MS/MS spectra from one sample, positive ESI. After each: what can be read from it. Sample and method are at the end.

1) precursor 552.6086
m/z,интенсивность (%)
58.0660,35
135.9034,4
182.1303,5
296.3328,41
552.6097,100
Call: Tentative composition C37H78NO+. It comes off at 683 s.
Fragment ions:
  58.0660 = C3H8N+
  296.3328 = C20H42N+
  552.6097 = precursor

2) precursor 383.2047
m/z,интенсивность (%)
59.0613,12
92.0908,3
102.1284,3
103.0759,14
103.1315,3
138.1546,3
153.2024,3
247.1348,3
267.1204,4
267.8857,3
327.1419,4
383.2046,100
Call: The ion is C18H32NaO7+. Another ion of the same compound would help confirm this. It comes off at 706 s.

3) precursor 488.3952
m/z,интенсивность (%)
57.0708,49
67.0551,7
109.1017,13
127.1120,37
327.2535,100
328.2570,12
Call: Tentative composition C27H54NO6+. It comes off at 671 s.
Fragment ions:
  57.0708 = C4H9+
  67.0551 = C5H7+
  109.1017 = C8H13+
  127.1120 = C8H15O+
  327.2535 = C19H35O4+

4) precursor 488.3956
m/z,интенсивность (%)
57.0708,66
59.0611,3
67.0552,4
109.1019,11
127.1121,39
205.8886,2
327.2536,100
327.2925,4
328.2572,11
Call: Tentative composition C27H54NO6+. It comes off at 651 s.
Fragment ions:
  57.0708 = C4H9+
  67.0552 = C5H7+
  109.1019 = C8H13+
  127.1121 = C8H15O+
  327.2536 = C19H35O4+

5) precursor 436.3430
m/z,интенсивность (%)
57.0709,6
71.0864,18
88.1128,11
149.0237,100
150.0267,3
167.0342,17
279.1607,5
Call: Ion C26H46NO4+, likely [M+NH4]+ of C26H42O4; structure open. Class: Benzene and substituted derivatives. It comes off at 693 s.
Fragment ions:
  57.0709 = C4H9+
  71.0864 = C5H11+
  149.0237 = C8H5O3+
  167.0342 = C8H7O4+
  279.1607 = C16H23O4+
Possible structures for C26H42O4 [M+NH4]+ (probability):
  Dinonyl phthalate, CCCCCCCCCOC(=O)c1ccccc1C(=O)OCCCCCCCCC, p=11%
  Octyl decyl phthalate, CCCCCCCCCCOC(=O)c1ccccc1C(=O)OCCCCCCCC, p=5%
  1-O-heptyl 2-O-undecyl benzene-1,2-dicarboxylate, CCCCCCCCCCCOC(=O)c1ccccc1C(=O)OCCCCCCC, p=4%
  bis(2-ethylheptyl) benzene-1,2-dicarboxylate, CCCCCC(CC)COC(=O)c1ccccc1C(=O)OCC(CC)CCCCC, p=3%
  not listed, p=77%

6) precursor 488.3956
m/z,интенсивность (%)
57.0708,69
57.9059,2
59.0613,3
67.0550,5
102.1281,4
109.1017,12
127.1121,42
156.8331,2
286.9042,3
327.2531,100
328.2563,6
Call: Tentative composition C27H54NO6+. It comes off at 701 s.
Fragment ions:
  57.0708 = C4H9+
  67.0550 = C5H7+
  109.1017 = C8H13+
  127.1121 = C8H15O+

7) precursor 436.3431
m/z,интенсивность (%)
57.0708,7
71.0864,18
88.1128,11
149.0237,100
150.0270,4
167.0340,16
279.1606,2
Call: Ion C26H46NO4+, likely [M+NH4]+ of C26H42O4; structure open. It comes off at 655 s.
Fragment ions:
  57.0708 = C4H9+
  71.0864 = C5H11+
  149.0237 = C8H5O3+
  167.0340 = C8H7O4+
Possible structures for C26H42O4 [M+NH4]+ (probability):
  Dinonyl phthalate, CCCCCCCCCOC(=O)c1ccccc1C(=O)OCCCCCCCCC, p=11%
  Octyl decyl phthalate, CCCCCCCCCCOC(=O)c1ccccc1C(=O)OCCCCCCCC, p=5%
  1-O-heptyl 2-O-undecyl benzene-1,2-dicarboxylate, CCCCCCCCCCCOC(=O)c1ccccc1C(=O)OCCCCCCC, p=4%
  bis(2-ethylheptyl) benzene-1,2-dicarboxylate, CCCCCC(CC)COC(=O)c1ccccc1C(=O)OCC(CC)CCCCC, p=3%
  not listed, p=77%

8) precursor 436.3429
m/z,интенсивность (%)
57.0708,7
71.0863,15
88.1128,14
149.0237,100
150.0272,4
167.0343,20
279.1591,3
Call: Ion C26H46NO4+, likely [M+NH4]+ of C26H42O4; structure open. Class: Benzene and substituted derivatives. It comes off at 702 s.
Fragment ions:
  57.0708 = C4H9+
  71.0863 = C5H11+
  149.0237 = C8H5O3+
  167.0343 = C8H7O4+
Possible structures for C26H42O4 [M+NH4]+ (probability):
  Dinonyl phthalate, CCCCCCCCCOC(=O)c1ccccc1C(=O)OCCCCCCCCC, p=11%
  Octyl decyl phthalate, CCCCCCCCCCOC(=O)c1ccccc1C(=O)OCCCCCCCC, p=5%
  1-O-heptyl 2-O-undecyl benzene-1,2-dicarboxylate, CCCCCCCCCCCOC(=O)c1ccccc1C(=O)OCCCCCCC, p=4%
  bis(2-ethylheptyl) benzene-1,2-dicarboxylate, CCCCCC(CC)COC(=O)c1ccccc1C(=O)OCC(CC)CCCCC, p=3%
  not listed, p=77%

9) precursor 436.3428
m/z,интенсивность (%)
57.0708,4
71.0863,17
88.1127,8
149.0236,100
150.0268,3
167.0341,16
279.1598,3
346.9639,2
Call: Ion C26H46NO4+, likely [M+NH4]+ of C26H42O4; structure open. Class: Benzene and substituted derivatives. It comes off at 665 s.
Fragment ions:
  71.0863 = C5H11+
  149.0236 = C8H5O3+
  167.0341 = C8H7O4+
Possible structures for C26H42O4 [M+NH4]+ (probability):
  Dinonyl phthalate, CCCCCCCCCOC(=O)c1ccccc1C(=O)OCCCCCCCCC, p=11%
  Octyl decyl phthalate, CCCCCCCCCCOC(=O)c1ccccc1C(=O)OCCCCCCCC, p=5%
  1-O-heptyl 2-O-undecyl benzene-1,2-dicarboxylate, CCCCCCCCCCCOC(=O)c1ccccc1C(=O)OCCCCCCC, p=4%
  bis(2-ethylheptyl) benzene-1,2-dicarboxylate, CCCCCC(CC)COC(=O)c1ccccc1C(=O)OCC(CC)CCCCC, p=3%
  not listed, p=77%

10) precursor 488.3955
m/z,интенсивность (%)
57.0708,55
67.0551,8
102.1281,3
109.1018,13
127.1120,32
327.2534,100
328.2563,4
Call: Tentative composition C27H54NO6+. It comes off at 681 s.
Fragment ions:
  57.0708 = C4H9+
  67.0551 = C5H7+
  109.1018 = C8H13+
  127.1120 = C8H15O+

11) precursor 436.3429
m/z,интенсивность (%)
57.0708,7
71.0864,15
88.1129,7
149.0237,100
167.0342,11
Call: Ion C26H46NO4+, likely [M+NH4]+ of C26H42O4; structure open. It comes off at 675 s.
Fragment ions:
  57.0708 = C4H9+
  71.0864 = C5H11+
  149.0237 = C8H5O3+
  167.0342 = C8H7O4+
Possible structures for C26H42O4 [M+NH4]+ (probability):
  Dinonyl phthalate, CCCCCCCCCOC(=O)c1ccccc1C(=O)OCCCCCCCCC, p=11%
  Octyl decyl phthalate, CCCCCCCCCCOC(=O)c1ccccc1C(=O)OCCCCCCCC, p=5%
  1-O-heptyl 2-O-undecyl benzene-1,2-dicarboxylate, CCCCCCCCCCCOC(=O)c1ccccc1C(=O)OCCCCCCC, p=4%
  bis(2-ethylheptyl) benzene-1,2-dicarboxylate, CCCCCC(CC)COC(=O)c1ccccc1C(=O)OCC(CC)CCCCC, p=3%
  not listed, p=77%

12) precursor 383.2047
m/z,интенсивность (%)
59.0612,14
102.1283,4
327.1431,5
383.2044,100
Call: Tentative composition C18H32NaO7+. This scan alone may not settle the call. It comes off at 688 s.

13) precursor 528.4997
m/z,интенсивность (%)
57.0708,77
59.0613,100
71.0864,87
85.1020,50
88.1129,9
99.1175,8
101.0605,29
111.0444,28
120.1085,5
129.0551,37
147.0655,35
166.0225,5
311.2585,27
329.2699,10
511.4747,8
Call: Ion C32H66NO4+, likely [M+NH4]+ of C32H62O4; structure open. Class: Fatty Acyls. It comes off at 683 s.
Fragment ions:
  57.0708 = C4H9+
  71.0864 = C5H11+
  85.1020 = C6H13+
  99.1175 = C7H15+
  101.0605 = C5H9O2+
  111.0444 = C6H7O2+
  129.0551 = C6H9O3+
  147.0655 = C6H11O4+
  329.2699 = C19H37O4+
  511.4747 = C32H63O4+ (loss of NH3)
Possible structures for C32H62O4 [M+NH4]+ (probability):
  bis(11-methyldodecyl) hexanedioate, CC(C)CCCCCCCCCCOC(=O)CCCCC(=O)OCCCCCCCCCCC(C)C, p=16%
  ditridecyl hexanedioate, CCCCCCCCCCCCCOC(=O)CCCCC(=O)OCCCCCCCCCCCCC, p=12%
  not listed, p=72%

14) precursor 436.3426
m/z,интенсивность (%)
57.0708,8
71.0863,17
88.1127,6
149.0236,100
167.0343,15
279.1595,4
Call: Ion C26H46NO4+, likely [M+NH4]+ of C26H42O4; structure open. Class: Benzene and substituted derivatives. It comes off at 637 s.
Fragment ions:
  57.0708 = C4H9+
  71.0863 = C5H11+
  149.0236 = C8H5O3+
  167.0343 = C8H7O4+
Possible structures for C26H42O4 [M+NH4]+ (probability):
  Dinonyl phthalate, CCCCCCCCCOC(=O)c1ccccc1C(=O)OCCCCCCCCC, p=11%
  Octyl decyl phthalate, CCCCCCCCCCOC(=O)c1ccccc1C(=O)OCCCCCCCC, p=5%
  1-O-heptyl 2-O-undecyl benzene-1,2-dicarboxylate, CCCCCCCCCCCOC(=O)c1ccccc1C(=O)OCCCCCCC, p=4%
  bis(2-ethylheptyl) benzene-1,2-dicarboxylate, CCCCCC(CC)COC(=O)c1ccccc1C(=O)OCC(CC)CCCCC, p=3%
  not listed, p=77%

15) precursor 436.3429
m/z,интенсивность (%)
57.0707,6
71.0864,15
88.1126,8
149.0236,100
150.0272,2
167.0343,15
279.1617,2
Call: Ion C26H46NO4+, likely [M+NH4]+ of C26H42O4; structure open. Class: Benzene and substituted derivatives. It comes off at 684 s.
Fragment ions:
  57.0707 = C4H9+
  71.0864 = C5H11+
  149.0236 = C8H5O3+
  167.0343 = C8H7O4+
Possible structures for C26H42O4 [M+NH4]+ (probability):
  Dinonyl phthalate, CCCCCCCCCOC(=O)c1ccccc1C(=O)OCCCCCCCCC, p=11%
  Octyl decyl phthalate, CCCCCCCCCCOC(=O)c1ccccc1C(=O)OCCCCCCCC, p=5%
  1-O-heptyl 2-O-undecyl benzene-1,2-dicarboxylate, CCCCCCCCCCCOC(=O)c1ccccc1C(=O)OCCCCCCC, p=4%
  bis(2-ethylheptyl) benzene-1,2-dicarboxylate, CCCCCC(CC)COC(=O)c1ccccc1C(=O)OCC(CC)CCCCC, p=3%
  not listed, p=77%

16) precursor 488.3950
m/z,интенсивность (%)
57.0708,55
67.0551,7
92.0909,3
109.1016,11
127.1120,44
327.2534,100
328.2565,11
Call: Tentative composition C27H54NO6+. It comes off at 641 s.
Fragment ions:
  57.0708 = C4H9+
  67.0551 = C5H7+
  109.1016 = C8H13+
  127.1120 = C8H15O+

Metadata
Organism or sample type: Homo sapiens
Study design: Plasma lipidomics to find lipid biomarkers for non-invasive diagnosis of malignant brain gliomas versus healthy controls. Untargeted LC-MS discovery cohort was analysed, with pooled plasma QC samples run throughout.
Extract: chloroform/methanol (2:1)
Material: plasma
Method: positive mode (ESI+)
Dataset: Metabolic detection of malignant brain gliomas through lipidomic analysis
